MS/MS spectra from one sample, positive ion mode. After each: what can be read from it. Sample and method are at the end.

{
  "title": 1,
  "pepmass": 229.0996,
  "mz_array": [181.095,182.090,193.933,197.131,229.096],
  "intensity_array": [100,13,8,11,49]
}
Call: Ion C10H17N2O2S+, likely [M+H]+ of C10H16N2O2S; structure open. A better scan would help confirm this. Retention time: 2.2 min.
Candidates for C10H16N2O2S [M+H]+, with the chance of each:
cyclo(methionylpropyl), CSCCC1NC(=O)C2CCCN2C1=O 31%
CSCCc1ncc(C(C)C)n(O)c1=O 3%
none of these 66%
Peak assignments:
181.095 = C9H13N2O2+ loss of CH4S

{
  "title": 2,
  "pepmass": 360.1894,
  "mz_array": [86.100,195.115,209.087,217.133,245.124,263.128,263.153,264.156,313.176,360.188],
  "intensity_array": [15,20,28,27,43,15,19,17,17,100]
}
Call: Ion formula C19H26N3O4+; adduct and structure open. Likely class: Polypeptides. A better scan would help confirm this. Retention time: 2.2 min.
Peak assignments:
360.188 = precursor
264.156 = C15H22NO3+ loss of C4H4N2O
263.153 = C18H19N2+ loss of CH7NO4
263.128 = C15H19O4+ loss of C4H7N3
217.133 = C13H17N2O+
195.115 = C15H15+

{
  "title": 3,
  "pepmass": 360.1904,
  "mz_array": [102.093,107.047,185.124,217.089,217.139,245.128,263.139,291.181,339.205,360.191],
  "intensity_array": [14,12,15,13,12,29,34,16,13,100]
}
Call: [M+H]+ of C19H25N3O4; a weak lead is Pro-Phe-Pro, O=C(NC(Cc1ccccc1)C(=O)N1CCCC1C(=O)O)C1CCCN1 or something close to it. Likely class: Polypeptides. A better scan would help confirm this. Retention time: 2.2 min.
Candidates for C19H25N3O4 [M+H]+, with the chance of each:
Pro-Phe-Pro, O=C(NC(Cc1ccccc1)C(=O)N1CCCC1C(=O)O)C1CCCN1 65%
Phe-Pro-Pro, NC(Cc1ccccc1)C(=O)N1CCCC1C(=O)N1CCCC1C(=O)O 7%
none of these 28%
Peak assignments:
360.191 = precursor
263.139 = C14H19N2O3+ loss of C5H7NO
245.128 = C14H17N2O2+

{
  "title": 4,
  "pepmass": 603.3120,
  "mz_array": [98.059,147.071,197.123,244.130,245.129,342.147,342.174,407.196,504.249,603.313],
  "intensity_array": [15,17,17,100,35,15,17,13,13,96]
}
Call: [M+H]+ of C29H42N6O8; a weak lead is CC(C)C(N)C(=O)N1CCCC1C(=O)NC(Cc1ccc(O)cc1)C(=O)N1CCCC1C(=O)NC(CCC(N)=O)C(=O)O or something close to it. Likely class: Polypeptides. A better scan would help confirm this. Retention time: 2.2 min.
Candidates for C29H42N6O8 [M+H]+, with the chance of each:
CC(C)C(N)C(=O)N1CCCC1C(=O)NC(Cc1ccc(O)cc1)C(=O)N1CCCC1C(=O)NC(CCC(N)=O)C(=O)O 61%
none of these 39%
Peak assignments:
603.313 = precursor
407.196 = C24H27N2O4+
342.174 = C14H24N5O5+
245.129 = C14H17N2O2+
197.123 = C5H17N4O4+
98.059 = C5H8NO+

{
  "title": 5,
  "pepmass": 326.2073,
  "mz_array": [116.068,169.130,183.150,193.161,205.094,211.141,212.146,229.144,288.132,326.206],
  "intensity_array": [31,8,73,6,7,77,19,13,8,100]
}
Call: Tentative composition C16H28N3O4+. A better scan would help confirm this. Retention time: 2.2 min.

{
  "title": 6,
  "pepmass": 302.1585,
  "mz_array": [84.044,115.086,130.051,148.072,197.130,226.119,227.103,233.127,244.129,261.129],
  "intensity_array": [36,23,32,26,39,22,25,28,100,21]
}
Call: Tentative composition C14H24NO6+. A better scan would help confirm this. Retention time: 2.2 min.
Peak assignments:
130.051 = C5H8NO3+
84.044 = C4H6NO+

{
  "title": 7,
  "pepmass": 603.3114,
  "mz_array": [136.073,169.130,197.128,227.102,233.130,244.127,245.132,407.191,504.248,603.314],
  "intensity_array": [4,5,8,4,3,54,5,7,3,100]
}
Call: Likely CC(C)C(N)C(=O)N1CCCC1C(=O)NC(Cc1ccc(O)cc1)C(=O)N1CCCC1C(=O)NC(CCC(N)=O)C(=O)O or a close isomer (C29H42N6O8, [M+H]+). Likely class: Polypeptides. Retention time: 2.2 min.
Candidates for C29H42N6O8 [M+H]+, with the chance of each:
CC(C)C(N)C(=O)N1CCCC1C(=O)NC(Cc1ccc(O)cc1)C(=O)N1CCCC1C(=O)NC(CCC(N)=O)C(=O)O 77%
none of these 23%
Peak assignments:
603.314 = precursor
504.248 = C24H34N5O7+ loss of C5H9NO
244.127 = C10H18N3O4+
233.130 = C18H17+
197.128 = C10H17N2O2+

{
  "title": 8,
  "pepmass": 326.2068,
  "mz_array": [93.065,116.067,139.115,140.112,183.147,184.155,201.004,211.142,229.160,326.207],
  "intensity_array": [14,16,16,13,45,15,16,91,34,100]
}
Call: Ion C16H28N3O4+, likely [M+H]+ of C16H27N3O4; structure open. A better scan would help confirm this. Retention time: 2.2 min.
Candidates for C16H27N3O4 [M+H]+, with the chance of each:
Pro-Leu-Pro, CC(C)CC(NC(=O)C1CCCN1)C(=O)N1CCCC1C(=O)O 19%
Pro-Ile-Pro, CCC(C)C(NC(=O)C1CCCN1)C(=O)N1CCCC1C(=O)O 12%
CC(C)C(NC(=O)C1CCN(C(=O)C2CCCN2)CC1)C(=O)O 3%
none of these 66%
Peak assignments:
326.207 = precursor
211.142 = C11H19N2O2+
183.147 = C10H19N2O+
93.065 = C2H9N2O2+

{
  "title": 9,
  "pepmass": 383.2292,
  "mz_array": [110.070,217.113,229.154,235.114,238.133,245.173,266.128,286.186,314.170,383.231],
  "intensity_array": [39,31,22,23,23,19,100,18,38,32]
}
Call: Formula: undetermined. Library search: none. Retention time: 2.2 min.

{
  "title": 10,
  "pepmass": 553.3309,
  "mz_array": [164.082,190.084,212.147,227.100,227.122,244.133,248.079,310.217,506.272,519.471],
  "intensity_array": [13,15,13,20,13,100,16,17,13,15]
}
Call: Tentative composition C26H45N6O7+. A better scan would help confirm this. Retention time: 2.2 min.
Candidates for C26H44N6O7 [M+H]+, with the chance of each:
CC(C)CC(N)C(=O)N1CCCC1C(=O)NC(C(=O)N1CCCC1C(=O)NC(CCC(N)=O)C(=O)O)C(C)C 24%
none of these 76%
Peak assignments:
310.217 = C21H28NO+
244.133 = C15H18NO2+
212.147 = C9H18N5O+
164.082 = C8H10N3O+

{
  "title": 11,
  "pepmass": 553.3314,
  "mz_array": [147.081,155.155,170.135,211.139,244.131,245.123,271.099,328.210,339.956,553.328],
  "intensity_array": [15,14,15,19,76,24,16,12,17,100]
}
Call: Tentative composition C26H45N6O7+. A better scan would help confirm this. Retention time: 2.3 min.
Candidates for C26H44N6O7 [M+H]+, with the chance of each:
CC(C)CC(N)C(=O)N1CCCC1C(=O)NC(C(=O)N1CCCC1C(=O)NC(CCC(N)=O)C(=O)O)C(C)C 24%
none of these 76%
Peak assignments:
553.328 = precursor
245.123 = C9H17N4O4+
211.139 = C6H19N4O4+
155.155 = C9H19N2+
147.081 = C10H11O+

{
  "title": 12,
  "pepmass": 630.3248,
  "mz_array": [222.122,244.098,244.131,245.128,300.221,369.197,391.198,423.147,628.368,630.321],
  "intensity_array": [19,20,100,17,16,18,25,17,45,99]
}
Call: Ion C30H44N7O8+, likely [M+H]+ of C30H43N7O8; structure open. Likely class: Polypeptides. A better scan would help confirm this. Retention time: 2.3 min.
Candidates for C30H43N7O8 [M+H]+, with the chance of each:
NCCCCC(NC(=O)C1CCC(=O)N1)C(=O)NC(Cc1ccccc1)C(=O)N1CCCC1C(=O)NC(CCC(N)=O)C(=O)O (in silico) 19%
none of these 81%
Peak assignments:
630.321 = precursor
423.147 = C18H23N4O8+
245.128 = C14H17N2O2+
222.122 = C11H16N3O2+

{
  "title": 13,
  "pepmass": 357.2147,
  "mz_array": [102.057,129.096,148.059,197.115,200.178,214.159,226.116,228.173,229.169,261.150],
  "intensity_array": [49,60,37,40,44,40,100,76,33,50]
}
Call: Ion formula C16H29N4O5+; adduct and structure open. A better scan would help confirm this. Retention time: 2.3 min.
Peak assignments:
229.169 = C15H21N2+
226.116 = C10H16N3O3+
214.159 = C15H20N+
197.115 = C11H17O3+

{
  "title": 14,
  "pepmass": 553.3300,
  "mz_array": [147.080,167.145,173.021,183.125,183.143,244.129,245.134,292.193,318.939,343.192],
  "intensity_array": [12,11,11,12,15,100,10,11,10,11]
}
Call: Tentative composition C26H45N6O7+. A better scan would help confirm this. Retention time: 2.3 min.
Candidates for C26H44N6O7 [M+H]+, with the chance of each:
CC(C)CC(N)C(=O)N1CCCC1C(=O)NC(C(=O)N1CCCC1C(=O)NC(CCC(N)=O)C(=O)O)C(C)C 24%
none of these 76%
Peak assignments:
244.129 = C10H18N3O4+
147.080 = C10H11O+

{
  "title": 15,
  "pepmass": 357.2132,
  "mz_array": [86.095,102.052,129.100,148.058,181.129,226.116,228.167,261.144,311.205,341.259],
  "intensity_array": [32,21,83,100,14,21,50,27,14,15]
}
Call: Ion formula C16H29N4O5+; adduct and structure open. A better scan would help confirm this. Retention time: 2.3 min.
Peak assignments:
311.205 = C15H27N4O3+ loss of CH2O2
261.144 = C11H21N2O5+ loss of C5H8N2
226.116 = C10H16N3O3+
181.129 = C5H17N4O3+
129.100 = C6H13N2O+
86.095 = C5H12N+

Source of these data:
Organism: Staphylococcus aureus
Acquired on: maXis
Sample: clinical group: atopic dermatitis; extract: ethyl acetate/methanol 50/50, SPE Oasis HLB; material: bacterial isolate extract
Study: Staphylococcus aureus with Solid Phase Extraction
Tags: metabolomics, LC-MS
